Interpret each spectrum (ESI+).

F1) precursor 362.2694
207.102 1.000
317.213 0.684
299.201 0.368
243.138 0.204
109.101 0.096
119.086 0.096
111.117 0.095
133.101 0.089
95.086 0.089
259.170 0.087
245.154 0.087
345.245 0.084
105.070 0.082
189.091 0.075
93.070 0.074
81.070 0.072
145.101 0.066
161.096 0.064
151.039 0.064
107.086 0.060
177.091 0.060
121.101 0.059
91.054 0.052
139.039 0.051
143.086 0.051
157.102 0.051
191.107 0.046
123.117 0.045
Fragment formulas: 299.201 C20H27O2+, 207.102 C12H15O3+, 119.086 C9H11+, 109.101 C8H13+. C22H36NO3+; most likely C22H32O3 as [M+NH4]+. No structure assigned. (p = 0.86). Observed at 633 s.

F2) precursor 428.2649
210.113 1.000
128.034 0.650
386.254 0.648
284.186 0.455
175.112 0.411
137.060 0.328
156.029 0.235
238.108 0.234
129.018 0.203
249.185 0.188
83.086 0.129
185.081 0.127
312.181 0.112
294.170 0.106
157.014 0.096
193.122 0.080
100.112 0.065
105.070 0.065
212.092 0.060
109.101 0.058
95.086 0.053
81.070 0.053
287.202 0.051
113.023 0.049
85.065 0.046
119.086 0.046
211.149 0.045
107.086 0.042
Fragment formulas: 386.254 C20H36NO6+, 284.186 C15H26NO4+, 210.113 C11H16NO3+, 175.112 C12H15O+, 137.060 C8H9O2+, 128.034 C5H6NO3+. Ion formula probably C22H38NO7+. (p = 0.84). Observed at 634 s.

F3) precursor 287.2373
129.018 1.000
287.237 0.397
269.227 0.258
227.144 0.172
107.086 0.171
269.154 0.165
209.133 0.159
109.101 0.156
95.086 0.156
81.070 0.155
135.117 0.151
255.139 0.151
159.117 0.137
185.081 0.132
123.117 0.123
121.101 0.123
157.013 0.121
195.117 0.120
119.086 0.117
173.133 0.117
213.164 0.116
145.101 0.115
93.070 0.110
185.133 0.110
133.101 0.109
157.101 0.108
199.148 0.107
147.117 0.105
Peaks explained: 269.227 C20H29+, 109.101 C8H13+, 107.086 C8H11+, 95.086 C7H11+. Composition C20H31O+; not identified further. Class: Prenol lipids. (p = 1.00). Observed at 583 s.
Ranked candidates: levopimaradienal, CC(C)C1=CCC2C(=C1)CCC1C(C)(C=O)CCCC21C as [M+H]+: 7% | Agatholal, C=C1CCC2C(C)(C=O)CCCC2(C)C1CCC(C)=CCO as [M+H-H2O]+: 5% | none of these: 88%

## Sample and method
Source given for the study: environmental samples
MS platform: Q Exactive
Study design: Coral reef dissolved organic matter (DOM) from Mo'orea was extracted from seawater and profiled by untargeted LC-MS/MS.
Method: Q Exactive LC-MS/MS, PPL extract
Setting: coral reef, Mo'orea
Material: seawater DOM (PPL extract)
Dataset: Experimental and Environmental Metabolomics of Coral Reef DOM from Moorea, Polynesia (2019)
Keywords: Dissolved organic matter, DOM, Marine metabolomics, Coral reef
